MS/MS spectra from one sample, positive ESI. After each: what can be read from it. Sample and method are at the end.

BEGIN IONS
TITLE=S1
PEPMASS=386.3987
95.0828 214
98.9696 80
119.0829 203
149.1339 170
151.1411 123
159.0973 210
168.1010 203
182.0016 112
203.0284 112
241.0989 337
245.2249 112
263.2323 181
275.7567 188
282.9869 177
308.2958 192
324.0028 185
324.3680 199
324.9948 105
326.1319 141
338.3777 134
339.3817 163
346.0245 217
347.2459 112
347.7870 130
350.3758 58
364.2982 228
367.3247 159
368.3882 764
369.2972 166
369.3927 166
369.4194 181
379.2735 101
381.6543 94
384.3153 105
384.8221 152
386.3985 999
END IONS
Ion formula probably C24H52NO2+. Some main peaks are unassigned, so the spectrum may be mixed. Observed at 467 s.

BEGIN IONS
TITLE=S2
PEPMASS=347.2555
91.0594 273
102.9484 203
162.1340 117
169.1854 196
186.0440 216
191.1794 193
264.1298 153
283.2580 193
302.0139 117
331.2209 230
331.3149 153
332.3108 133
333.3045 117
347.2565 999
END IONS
Ion formula probably C20H36NaO3+. This ion alone may not settle the call. Observed at 470 s.

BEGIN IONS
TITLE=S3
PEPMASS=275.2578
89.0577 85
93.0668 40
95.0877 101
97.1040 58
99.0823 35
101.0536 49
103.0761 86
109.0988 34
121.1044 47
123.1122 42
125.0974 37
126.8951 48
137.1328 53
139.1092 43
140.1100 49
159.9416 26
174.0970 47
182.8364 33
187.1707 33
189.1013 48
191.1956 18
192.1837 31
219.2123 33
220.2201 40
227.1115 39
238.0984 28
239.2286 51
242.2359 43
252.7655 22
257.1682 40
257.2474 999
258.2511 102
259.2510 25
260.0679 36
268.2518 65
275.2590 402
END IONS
Ion formula probably C16H35O3+. Confidence 0.58. Observed at 474 s.
Peaks: m/z 275.2590 C16H35O3+ (precursor); m/z 257.2474 C16H33O2+ (H2O lost); m/z 137.1328 C10H17+; m/z 103.0761 C5H11O2+

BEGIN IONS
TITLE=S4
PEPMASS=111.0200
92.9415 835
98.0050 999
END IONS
Ion formula probably C2H8O3P+. This scan alone may not settle the call. Some main peaks are unassigned, so the spectrum may be mixed. Observed at 468 s.

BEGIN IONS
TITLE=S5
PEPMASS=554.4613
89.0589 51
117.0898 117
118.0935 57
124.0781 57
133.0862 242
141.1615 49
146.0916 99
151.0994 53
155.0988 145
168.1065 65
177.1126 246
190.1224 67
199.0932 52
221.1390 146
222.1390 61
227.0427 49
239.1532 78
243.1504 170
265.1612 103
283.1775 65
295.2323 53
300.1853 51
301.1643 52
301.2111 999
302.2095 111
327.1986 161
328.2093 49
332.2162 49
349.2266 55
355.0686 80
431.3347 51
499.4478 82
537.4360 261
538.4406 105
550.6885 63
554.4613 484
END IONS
The ion is C29H64NO8+. This scan alone may not settle the call. Observed at 473 s.

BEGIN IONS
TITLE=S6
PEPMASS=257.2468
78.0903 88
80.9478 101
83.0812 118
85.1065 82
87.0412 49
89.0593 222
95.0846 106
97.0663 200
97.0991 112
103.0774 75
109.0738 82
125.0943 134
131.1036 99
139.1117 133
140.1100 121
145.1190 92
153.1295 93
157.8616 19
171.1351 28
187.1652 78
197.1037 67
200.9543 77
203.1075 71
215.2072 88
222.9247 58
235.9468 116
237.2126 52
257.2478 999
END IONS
C16H33O2+; most likely C16H32O2 as [M+H]+. No structure assigned. Observed at 475 s.

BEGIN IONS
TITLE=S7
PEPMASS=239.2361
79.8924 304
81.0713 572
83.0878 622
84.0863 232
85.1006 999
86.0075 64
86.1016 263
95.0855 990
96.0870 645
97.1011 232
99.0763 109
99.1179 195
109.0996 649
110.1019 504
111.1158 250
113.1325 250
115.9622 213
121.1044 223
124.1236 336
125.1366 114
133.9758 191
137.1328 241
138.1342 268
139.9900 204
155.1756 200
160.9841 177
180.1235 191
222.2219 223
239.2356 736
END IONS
The ion is C16H31O+. This scan alone may not settle the call. Observed at 474 s.

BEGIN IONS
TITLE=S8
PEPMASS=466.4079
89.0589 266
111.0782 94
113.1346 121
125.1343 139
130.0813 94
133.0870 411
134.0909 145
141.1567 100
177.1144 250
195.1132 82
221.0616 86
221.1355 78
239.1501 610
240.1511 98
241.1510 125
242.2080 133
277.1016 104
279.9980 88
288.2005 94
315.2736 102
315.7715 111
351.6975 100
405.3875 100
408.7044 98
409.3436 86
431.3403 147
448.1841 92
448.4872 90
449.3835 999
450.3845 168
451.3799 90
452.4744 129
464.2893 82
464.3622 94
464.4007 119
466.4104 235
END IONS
Ion formula probably C25H56NO6+. This ion alone may not settle the call. Confidence 0.59. Observed at 476 s.
Peaks: m/z 466.4104 C25H56NO6+ (precursor); m/z 449.3835 C25H53O6+ (NH3 lost); m/z 239.1501 C10H23O6+

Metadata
Organism or sample type: Homo sapiens
Mass spectrometer: maXis
This injection: material: skin swab, Face; time: week 8.5; clinical group: healthy; treatment: personal products resumed; method: C18 positive ESI, maXis Q-TOF
Study: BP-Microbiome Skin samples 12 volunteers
